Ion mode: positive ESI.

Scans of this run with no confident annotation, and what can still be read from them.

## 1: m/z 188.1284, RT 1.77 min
+++ (50-100%): 74.0239 [C2H4NO2+] | ++ (10-50%): 71.0858 [C5H11+] 95.0855 [C7H11+ (loss of C2H7NO3)] 97.1013 [C7H13+ (loss of C2H5NO3)] 99.0805 [C6H11O+ (loss of C3H7NO2)] 115.1119 [C7H15O+ (loss of C2H3NO2)] 123.0806 [C8H11O+ (loss of CH7NO2)] 142.1229 [C8H16NO+ (loss of CH2O2)] 151.0756 | + (0-10%): 124.0841
Tentatively 2-amino-4-oxononanoic acid, CCCCCC(=O)CC(N)C(=O)O (C9H17NO3, [M+H]+). Likely class: Carboxylic acids and derivatives. (p = 0.70).
Ranked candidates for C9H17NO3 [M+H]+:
  2-amino-4-oxononanoic acid, CCCCCC(=O)CC(N)C(=O)O: 0.70
  none of these: 0.30

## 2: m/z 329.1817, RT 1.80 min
+++ (50-100%): 329.1822 [C14H25N4O5+ precursor] | ++ (10-50%): 116.0707 [C5H10NO2+] 187.1444 [C9H19N2O2+] | + (0-10%): 70.0654 [C4H8N+] 74.0603 [C3H8NO+] 86.0965 [C5H12N+] 91.8877 151.0388 [C8H7O3+] 215.1389 [C10H19N2O3+] 264.8728
Best ion formula, uncertain: C14H25N4O5+. This scan alone may not settle the call. (p = 0.67).
Ranked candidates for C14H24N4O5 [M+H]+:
  CC(N)C(=O)NC(C)C(=O)NC(C)C(=O)N1CCCC1C(=O)O: 0.10
  Asn-Val-Pro, CC(C)C(NC(=O)C(N)CC(N)=O)C(=O)N1CCCC1C(=O)O: 0.08
  none of these: 0.82

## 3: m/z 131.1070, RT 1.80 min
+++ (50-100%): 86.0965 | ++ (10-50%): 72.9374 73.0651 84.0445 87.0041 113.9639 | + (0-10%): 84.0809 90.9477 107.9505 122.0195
Fragments with one fitting formula: 86.0965 C5H12N+, 84.0809 C5H10N+, 73.0651 C4H9O+. Often a marker: 86.0965 (leucine or isoleucine immonium); isomers are possible. No confident formula. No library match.

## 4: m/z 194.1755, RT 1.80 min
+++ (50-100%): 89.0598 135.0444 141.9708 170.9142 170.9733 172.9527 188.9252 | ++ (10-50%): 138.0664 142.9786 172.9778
No confident formula. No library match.

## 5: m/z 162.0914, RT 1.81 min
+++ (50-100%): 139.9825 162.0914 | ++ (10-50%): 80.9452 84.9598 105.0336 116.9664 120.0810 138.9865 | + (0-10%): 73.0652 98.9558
Best ion formula, uncertain: C10H12NO+. Much of the strong signal is not assigned to this ion.

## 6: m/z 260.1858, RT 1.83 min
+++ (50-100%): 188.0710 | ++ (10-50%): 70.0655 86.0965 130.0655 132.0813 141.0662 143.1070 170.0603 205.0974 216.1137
Best ion formula, uncertain: C13H26NO4+. Much of the strong signal is not assigned to this ion.

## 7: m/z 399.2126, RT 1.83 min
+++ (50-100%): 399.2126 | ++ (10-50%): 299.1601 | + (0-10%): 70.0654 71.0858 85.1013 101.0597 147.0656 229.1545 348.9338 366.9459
Fragments with one fitting formula: 147.0656 C6H11O4+, 101.0597 C5H9O2+, 85.1013 C6H13+, 71.0858 C5H11+, 70.0654 C4H8N+. Often a marker: 70.0654 (proline immonium); isomers are possible. Candidate ion formulas, none certain: C19H31N2O7+, score 0.25. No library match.

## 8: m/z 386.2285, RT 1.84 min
+++ (50-100%): 386.2287 [C18H32N3O6+ precursor] | ++ (10-50%): 110.0714 [C5H8N3+] 156.0769 [C6H10N3O2+] 297.1558 340.2234 [C17H30N3O4+ (loss of CH2O2)] | + (0-10%): 70.0655 [C4H8N+] 72.0810 [C4H10N+] 95.0604 [C5H7N2+] 112.0871 [C5H10N3+] 223.0425
Best ion formula, uncertain: C18H32N3O6+. Likely class: Carboxylic acids and derivatives. (p = 0.89)

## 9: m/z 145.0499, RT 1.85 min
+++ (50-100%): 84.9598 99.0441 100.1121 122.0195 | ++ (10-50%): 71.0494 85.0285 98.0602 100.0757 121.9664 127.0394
Composition C6H9O4+; not identified further. Much of the strong signal is not assigned to this ion.

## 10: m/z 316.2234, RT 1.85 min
+++ (50-100%): 72.0811 [C4H10N+] 171.1494 [C9H19N2O+] | ++ (10-50%): 87.0442 [C4H7O2+] 116.0708 [C5H10NO2+] 199.1447 [C10H19N2O2+] | + (0-10%): 86.0966 [C5H12N+] 172.1525 173.1288 [C8H17N2O2+] 175.0966 [C8H15O4+] 217.1548 [C10H21N2O3+ (loss of C5H9NO)]
[M+H]+ of C15H29N3O4; a weak lead is CC(C)C(N)C(=O)NC(C(=O)NC(C(=O)O)C(C)C)C(C)C or something close to it. (p = 0.70).
Ranked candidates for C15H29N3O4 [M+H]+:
  CC(C)C(N)C(=O)NC(C(=O)NC(C(=O)O)C(C)C)C(C)C: 0.70
  none of these: 0.30

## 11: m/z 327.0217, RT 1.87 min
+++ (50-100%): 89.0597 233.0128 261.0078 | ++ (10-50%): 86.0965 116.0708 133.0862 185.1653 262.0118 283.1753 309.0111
Tentatively Hirudonucleodisulfide b, CSc1c(C(O)CO)sc2nc3[nH]c(=O)[nH]c(=O)c3nc12 (C11H10N4O4S2, [M+H]+).

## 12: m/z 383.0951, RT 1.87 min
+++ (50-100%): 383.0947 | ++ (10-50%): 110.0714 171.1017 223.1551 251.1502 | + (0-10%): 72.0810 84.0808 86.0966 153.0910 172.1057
Fragments with one fitting formula: 171.1017 C9H15O3+, 110.0714 C5H8N3+, 86.0966 C5H12N+, 84.0808 C5H10N+, 72.0810 C4H10N+. Often a marker: 110.0714 (histidine immonium), 86.0966 (leucine or isoleucine immonium), 84.0808 (lysine or pipecolate immonium); isomers are possible. No confident formula. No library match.

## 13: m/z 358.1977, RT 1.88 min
+++ (50-100%): 116.0708 [C5H10NO2+] | ++ (10-50%): 70.0654 [C4H8N+] 86.0965 [C5H12N+] 132.1022 [C6H14NO2+] 134.0453 [C4H8NO4+] 182.1292 [C9H16N3O+] 197.1288 [C10H17N2O2+] 215.1391 [C10H19N2O3+] | + (0-10%): 84.0446 [C4H6NO+] 183.1131 [C9H15N2O2+]
[M+H]+ of C16H27N3O6; a weak lead is Glu-Leu-Pro, CC(C)CC(NC(=O)C(N)CCC(=O)O)C(=O)N1CCCC1C(=O)O or something close to it. Likely class: Carboxylic acids and derivatives. (p = 0.52).
Ranked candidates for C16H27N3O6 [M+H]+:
  Glu-Leu-Pro, CC(C)CC(NC(=O)C(N)CCC(=O)O)C(=O)N1CCCC1C(=O)O: 0.40
  Glu-Ile-Pro, CCC(C)C(NC(=O)C(N)CCC(=O)O)C(=O)N1CCCC1C(=O)O: 0.05
  none of these: 0.55

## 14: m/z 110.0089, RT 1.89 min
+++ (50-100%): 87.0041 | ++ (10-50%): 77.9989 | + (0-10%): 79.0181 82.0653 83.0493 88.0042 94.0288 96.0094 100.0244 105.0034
Probably not a sample metabolite as such: magnesium adduct ion, MgC3H4NO2+. (p = 0.94)

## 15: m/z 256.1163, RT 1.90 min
+++ (50-100%): 98.0965 [C6H12N+] 163.0389 167.0854 | ++ (10-50%): 86.0966 [C5H12N+] 123.0443 [C7H7O2+] 129.1025 221.0808 223.0972 238.1078 256.1174 [C10H19NNaO5+ precursor]
Best ion formula, uncertain: C10H19NNaO5+. This ion alone may not settle the call. (p = 0.74)

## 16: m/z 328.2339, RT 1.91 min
+++ (50-100%): 86.0965 116.0708 283.1752 [C12H27O7+ (loss of C2H7N)] | ++ (10-50%): 70.0655 72.0810 89.0598 [C4H9O2+] 133.0862 [C6H13O3+] 185.1651 187.1444 213.1600
Best ion formula, uncertain: C14H34NO7+. This scan alone may not settle the call. (p = 0.78)

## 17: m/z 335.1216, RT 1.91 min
+++ (50-100%): 335.1215 [C14H20N2NaO6+ precursor] | ++ (10-50%): 275.1004 [C12H16N2NaO4+ (loss of C2H4O2)] | + (0-10%): 70.0655 [C4H8N+] 72.0810 [C4H10N+] 84.0808 [C5H10N+] 120.0810 [C8H10N+] 137.0600 [C8H9O2+] 167.0706 [C9H11O3+] 168.0739 317.1142
Best ion formula, uncertain: C14H20N2NaO6+. This scan alone may not settle the call. (p = 0.73)

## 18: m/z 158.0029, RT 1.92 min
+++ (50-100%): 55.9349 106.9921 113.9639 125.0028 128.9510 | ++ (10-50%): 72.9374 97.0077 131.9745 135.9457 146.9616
Probably not a sample metabolite as such: iron adduct ion, FeC5H10O2+. (p = 0.97)

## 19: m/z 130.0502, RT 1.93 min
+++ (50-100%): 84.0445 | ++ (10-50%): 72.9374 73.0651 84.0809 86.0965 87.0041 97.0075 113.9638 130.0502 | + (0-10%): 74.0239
C5H8NO3+; most likely C5H7NO3 as [M+H]+. No structure assigned.

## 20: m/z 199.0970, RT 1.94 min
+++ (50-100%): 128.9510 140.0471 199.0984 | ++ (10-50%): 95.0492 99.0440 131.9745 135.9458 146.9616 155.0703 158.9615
Fragments with one fitting formula: 155.0703 C8H11O3+, 99.0440 C5H7O2+, 95.0492 C6H7O+. No confident formula. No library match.

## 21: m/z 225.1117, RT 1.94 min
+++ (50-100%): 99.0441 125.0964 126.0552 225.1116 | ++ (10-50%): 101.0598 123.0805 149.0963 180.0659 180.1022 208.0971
Fragments with one fitting formula: 149.0963 C10H13O+, 125.0964 C8H13O+, 123.0805 C8H11O+, 101.0598 C5H9O2+, 99.0441 C5H7O2+. No confident formula. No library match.

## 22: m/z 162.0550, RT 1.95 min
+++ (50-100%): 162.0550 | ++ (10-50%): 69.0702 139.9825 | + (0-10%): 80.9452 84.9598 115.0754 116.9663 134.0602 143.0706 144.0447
Best ion formula, uncertain: C9H8NO2+.

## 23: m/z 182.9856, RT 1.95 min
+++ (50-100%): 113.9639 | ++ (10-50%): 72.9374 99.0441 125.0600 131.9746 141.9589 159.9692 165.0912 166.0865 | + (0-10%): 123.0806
Probably not a sample metabolite as such: iron adduct ion, FeC5H7N2O2+. (p = 0.93)

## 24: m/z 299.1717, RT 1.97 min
+++ (50-100%): 299.1715 [C13H23N4O4+ precursor] | ++ (10-50%): 89.0598 [C4H9O2+] 133.0862 [C6H13O3+] | + (0-10%): 86.0965 [C5H12N+] 87.0441 [C4H7O2+] 116.0708 [C5H10NO2+] 157.1336 [C8H17N2O+] 177.1123 [C8H17O4+] 182.0929 [C8H12N3O2+] 283.1752
Best ion formula, uncertain: C13H23N4O4+. The call may need more than this one scan. (p = 0.60)

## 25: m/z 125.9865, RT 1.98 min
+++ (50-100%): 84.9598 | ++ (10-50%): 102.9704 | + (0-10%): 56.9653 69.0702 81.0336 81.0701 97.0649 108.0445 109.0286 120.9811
Probably not a sample metabolite as such: calcium adduct ion, CaC3H4NO2+. (p = 0.65)

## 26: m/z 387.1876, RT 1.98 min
+++ (50-100%): 387.1875 [C16H27N4O7+ precursor] | ++ (10-50%): 297.1561 [C13H21N4O4+ (loss of C3H6O3)] | + (0-10%): 70.0654 [C4H8N+] 84.0809 [C5H10N+] 86.0966 [C5H12N+] 132.0658 [C5H10NO3+] 144.1023 [C7H14NO2+] 245.1493 [C11H21N2O4+] 298.1591 369.1769 [C16H25N4O6+ (loss of H2O)]
Best ion formula, uncertain: C16H27N4O7+. (p = 0.81)

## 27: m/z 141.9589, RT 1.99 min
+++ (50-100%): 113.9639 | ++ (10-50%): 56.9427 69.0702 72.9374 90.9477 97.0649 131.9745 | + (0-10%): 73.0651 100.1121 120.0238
Reads as inorganic or metal-containing ion. (p = 0.80)

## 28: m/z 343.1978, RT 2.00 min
+++ (50-100%): 343.1978 [C15H27N4O5+ precursor] | ++ (10-50%): 116.0708 [C5H10NO2+] | + (0-10%): 86.0965 [C5H12N+] 146.0926 [C5H12N3O2+] 147.0442 [C9H7O2+] 165.0548 [C9H9O3+] 186.1240 [C8H16N3O2+] 200.1397 [C9H18N3O2+] 201.1237 [C9H17N2O3+] 226.1190 [C10H16N3O3+]
C15H27N4O5+; most likely C15H26N4O5 as [M+H]+. No structure assigned. (p = 0.72)

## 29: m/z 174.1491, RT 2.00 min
+++ (50-100%): 156.1020 156.1384 [C9H18NO+ (loss of H2O)] | ++ (10-50%): 69.0702 [C5H9+] 174.1491 [C9H20NO2+ precursor] | + (0-10%): 93.0699 [C7H9+ (loss of C2H11NO2)] 95.0855 [C7H11+ (loss of C2H9NO2)] 97.0649 [C6H9O+ (loss of C3H11NO)] 97.1013 [C7H13+ (loss of C2H7NO2)] 121.1013 [C9H13+ (loss of 2 H2O + NH3)] 157.1416
Tentatively 9-aminononanoic acid, NCCCCCCCCC(=O)O (C9H19NO2, [M+H]+). (p = 0.66).
Ranked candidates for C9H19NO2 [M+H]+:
  9-aminononanoic acid, NCCCCCCCCC(=O)O: 0.66
  none of these: 0.34

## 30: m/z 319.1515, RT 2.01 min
+++ (50-100%): 277.1296 [C13H17N4O3+ (loss of CH2N2)] 302.1248 [C14H16N5O3+ (loss of NH3)] 319.1514 [C14H19N6O3+ precursor] | ++ (10-50%): 86.0965 [C5H12N+] 159.1129 [C7H15N2O2+] 187.1080 [C8H15N2O3+] 259.1192 [C13H15N4O2+ (loss of CH4N2O)] 278.1331 303.1279 | + (0-10%): 173.1286
Best ion formula, uncertain: C14H19N6O3+. This scan alone may not settle the call. (p = 0.75)

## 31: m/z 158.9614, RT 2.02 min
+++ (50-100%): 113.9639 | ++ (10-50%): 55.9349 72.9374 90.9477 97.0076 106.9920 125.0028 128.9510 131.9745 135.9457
Reads as inorganic or metal-containing ion. (p = 0.80)

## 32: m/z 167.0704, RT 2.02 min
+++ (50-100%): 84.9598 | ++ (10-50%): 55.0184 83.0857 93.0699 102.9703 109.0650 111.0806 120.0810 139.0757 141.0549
Losses from the precursor: CO to 139.0757, C2H2O3 to 93.0699. Fragments with one fitting formula: 141.0549 C7H9O3+, 139.0757 C8H11O2+, 111.0806 C7H11O+, 109.0650 C7H9O+, 93.0699 C7H9+, 55.0184 C3H3O+. No confident formula. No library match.

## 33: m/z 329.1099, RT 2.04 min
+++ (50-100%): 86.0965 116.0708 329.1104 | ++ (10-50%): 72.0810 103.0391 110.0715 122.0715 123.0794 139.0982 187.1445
Fragments with one fitting formula: 139.0982 C6H11N4+, 122.0715 C6H8N3+, 116.0708 C5H10NO2+, 110.0715 C5H8N3+, 103.0391 C4H7O3+, 86.0965 C5H12N+, 72.0810 C4H10N+. Often a marker: 110.0715 (histidine immonium), 86.0965 (leucine or isoleucine immonium); isomers are possible. No confident formula. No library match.

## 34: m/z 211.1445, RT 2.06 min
+++ (50-100%): 193.1340 [C11H17N2O+ (loss of H2O)] 211.1444 [C11H19N2O2+ precursor] | ++ (10-50%): 95.0491 [C6H7O+] 99.0442 [C5H7O2+] 105.0337 [C7H5O+] 140.0471 149.0599 150.0915 [C9H12NO+ (loss of C2H7NO)] 155.0704 163.0391
C11H19N2O2+; most likely C11H18N2O2 as [M+H]+. No structure assigned. (p = 0.72).
Ranked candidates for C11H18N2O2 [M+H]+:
  8-(1H-imidazol-5-yl)octanoic acid, O=C(O)CCCCCCCc1cnc[nH]1: 0.35
  none of these: 0.65
